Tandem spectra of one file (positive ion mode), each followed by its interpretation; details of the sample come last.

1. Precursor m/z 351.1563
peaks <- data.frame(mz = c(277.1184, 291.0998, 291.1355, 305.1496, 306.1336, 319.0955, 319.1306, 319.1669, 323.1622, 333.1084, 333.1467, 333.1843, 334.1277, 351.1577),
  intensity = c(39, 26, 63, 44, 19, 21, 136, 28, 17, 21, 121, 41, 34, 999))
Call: Reads as metal adduct ion. Retention 212 s.

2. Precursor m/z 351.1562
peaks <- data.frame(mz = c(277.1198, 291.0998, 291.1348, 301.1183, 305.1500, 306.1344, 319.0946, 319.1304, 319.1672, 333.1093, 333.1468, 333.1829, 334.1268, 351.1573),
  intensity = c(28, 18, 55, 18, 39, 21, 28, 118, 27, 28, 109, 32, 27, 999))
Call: Reads as metal adduct ion. Retention 213 s.

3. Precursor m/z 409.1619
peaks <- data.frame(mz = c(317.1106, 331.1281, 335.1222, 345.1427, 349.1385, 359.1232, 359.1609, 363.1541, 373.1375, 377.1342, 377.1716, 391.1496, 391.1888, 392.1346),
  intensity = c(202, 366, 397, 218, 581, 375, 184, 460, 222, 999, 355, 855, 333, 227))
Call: Neutral losses: H2O to 391.1496, CH4O to 377.1342. Tentative composition C22H26NaO6+. A better scan would help confirm this. Retention 213 s.

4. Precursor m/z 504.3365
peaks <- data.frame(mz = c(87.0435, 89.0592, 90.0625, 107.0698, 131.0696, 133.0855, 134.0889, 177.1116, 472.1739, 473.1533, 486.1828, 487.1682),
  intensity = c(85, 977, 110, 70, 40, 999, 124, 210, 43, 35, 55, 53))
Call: Peaks explained: 177.1116 C8H17O4+, 133.0855 C6H13O3+, 107.0698 C4H11O3+, 89.0592 C4H9O2+, 87.0435 C4H7O2+. [M+NH4]+ of C22H46O11; best candidate, uncertain: CCOCCOCCOCCOCCOCCOCCOCCOCCOCCOCCO. Likely class: Organooxygen compounds. Retention 219 s.
Chance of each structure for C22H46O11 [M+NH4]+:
  CCOCCOCCOCCOCCOCCOCCOCCOCCOCCOCCO (51%)
  OCCOCCOCCOCCOCCCCOCCOCCOCCOCCOCCO (9%)
  other (40%)

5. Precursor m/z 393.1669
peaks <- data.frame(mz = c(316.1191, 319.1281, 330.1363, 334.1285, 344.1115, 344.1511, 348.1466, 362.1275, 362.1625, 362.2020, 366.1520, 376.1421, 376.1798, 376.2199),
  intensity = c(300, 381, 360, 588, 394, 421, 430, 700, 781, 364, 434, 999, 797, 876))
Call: Tentative composition C22H26NaO5+. A better scan would help confirm this. Some main peaks are unassigned, so the spectrum may be mixed. Retention 222 s.

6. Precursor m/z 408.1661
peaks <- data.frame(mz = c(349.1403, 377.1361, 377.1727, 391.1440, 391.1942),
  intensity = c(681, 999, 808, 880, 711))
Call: Tentative composition C20H26NO8+. A better scan would help confirm this. Some main peaks are unassigned, so the spectrum may be mixed. Retention 231 s.

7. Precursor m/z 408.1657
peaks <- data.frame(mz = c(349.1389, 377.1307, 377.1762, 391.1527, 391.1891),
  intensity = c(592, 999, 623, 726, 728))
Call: Tentative composition C20H26NO8+. A better scan would help confirm this. Some main peaks are unassigned, so the spectrum may be mixed. Retention 233 s.

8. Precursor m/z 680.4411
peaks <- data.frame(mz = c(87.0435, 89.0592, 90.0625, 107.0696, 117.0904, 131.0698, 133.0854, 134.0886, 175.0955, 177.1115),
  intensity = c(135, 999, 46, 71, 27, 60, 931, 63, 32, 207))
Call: Main product ions: 177.1115 C8H17O4+, 133.0854 C6H13O3+, 89.0592 C4H9O2+. Likely formula C30H62O15 ([M+NH4]+, ion C30H66NO15+). Likely class: Organooxygen compounds. Retention 245 s.
Chance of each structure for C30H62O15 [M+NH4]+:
  CCOCCOCCOCCOCCOCCOCCOCCOCCOCCOCCOCCOCCOCCOCCO (43%)
  OCCOCCOCCOCCOCCOCCOCCCCOCCOCCOCCOCCOCCOCCOCCO (17%)
  other (40%)

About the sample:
Source given for the study: environmental samples
MS platform: Q Exactive
Study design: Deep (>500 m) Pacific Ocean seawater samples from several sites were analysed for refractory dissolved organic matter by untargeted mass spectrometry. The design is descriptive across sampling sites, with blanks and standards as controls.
This injection: material: deep seawater dissolved organic matter; setting: Eastern Tropical North Pacific, deep water (>500 m)
Study: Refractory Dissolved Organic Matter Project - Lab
